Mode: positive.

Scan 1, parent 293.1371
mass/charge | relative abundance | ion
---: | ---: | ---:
293.1372 | 1.00 | precursor
114.0928 | 0.41 | C6H12NO+
158.1197 | 0.23 | 
87.0453 | 0.10 | C4H7O2+
276.1016 | 0.08 | 
149.0729 | 0.08 | C8H9N2O+
248.0143 | 0.07 | 
180.1767 | 0.07 | 
232.0739 | 0.06 | C11H10N3O3+
100.0767 | 0.06 | C5H10NO+
84.9607 | 0.05 | 
266.0219 | 0.05 | 
225.0469 | 0.05 | 
219.0801 | 0.05 | 
-> Best ion formula, uncertain: C12H17N6O3+. Another ion of the same compound would help confirm this. (p = 0.55). It comes off at 1.1 min.

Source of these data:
Organism: Homo sapiens
Instrument: Q Exactive
Study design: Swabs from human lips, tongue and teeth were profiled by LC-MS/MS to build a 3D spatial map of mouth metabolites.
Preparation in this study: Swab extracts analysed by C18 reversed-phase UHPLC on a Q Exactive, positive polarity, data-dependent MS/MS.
Material: mouth swab
Method: C18 RP-UHPLC, Q Exactive, positive mode
Project: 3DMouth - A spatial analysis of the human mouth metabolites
